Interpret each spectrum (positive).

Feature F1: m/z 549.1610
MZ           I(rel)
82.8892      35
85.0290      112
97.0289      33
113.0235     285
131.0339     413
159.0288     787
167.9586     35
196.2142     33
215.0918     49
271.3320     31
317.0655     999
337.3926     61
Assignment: Ion formula probably C26H29O13+. This scan alone may not settle the call. (p = 0.55). tR 6.1 min.
Assigned peaks: 85.0290 = C4H5O2+; 113.0235 = C5H5O3+; 131.0339 = C5H7O4+; 159.0288 = C6H7O5+; 215.0918 = C10H15O5+; 317.0655 = C16H13O7+

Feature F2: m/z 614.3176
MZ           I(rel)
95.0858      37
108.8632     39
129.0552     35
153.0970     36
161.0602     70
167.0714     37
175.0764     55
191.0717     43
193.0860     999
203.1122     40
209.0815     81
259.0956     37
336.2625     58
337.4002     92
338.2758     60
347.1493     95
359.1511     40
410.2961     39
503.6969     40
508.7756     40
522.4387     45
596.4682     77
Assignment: Ion formula probably C30H48NO12+. (p = 0.53). tR 6.3 min.
Assigned peaks: 161.0602 = C10H9O2+; 175.0764 = C11H11O2+; 193.0860 = C11H13O3+; 209.0815 = C11H13O4+; 347.1493 = C19H23O6+

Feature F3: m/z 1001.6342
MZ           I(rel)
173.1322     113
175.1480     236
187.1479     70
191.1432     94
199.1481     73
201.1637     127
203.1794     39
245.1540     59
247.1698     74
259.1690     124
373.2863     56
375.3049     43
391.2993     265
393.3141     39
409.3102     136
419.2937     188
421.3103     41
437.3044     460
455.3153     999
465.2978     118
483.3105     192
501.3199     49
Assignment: Ion formula probably C60H89O12+. This ion alone may not settle the call. (p = 0.83). tR 6.3 min.
Assigned peaks: 173.1322 = C13H17+; 175.1480 = C13H19+; 187.1479 = C14H19+; 191.1432 = C13H19O+; 199.1481 = C15H19+; 201.1637 = C15H21+; 245.1540 = C16H21O2+; 247.1698 = C16H23O2+; 259.1690 = C17H23O2+; 375.3049 = C28H39+; 391.2993 = C28H39O+; 409.3102 = C28H41O2+; 419.2937 = C29H39O2+; 421.3103 = C29H41O2+; 437.3044 = C29H41O3+; 455.3153 = C29H43O4+; 483.3105 = C30H43O5+; 501.3199 = C30H45O6+

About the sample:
Sample origin: Quercus suber
Acquired on: Orbitrap Fusion
Material: leaf
Setting: botanical garden, adult live plants
Project: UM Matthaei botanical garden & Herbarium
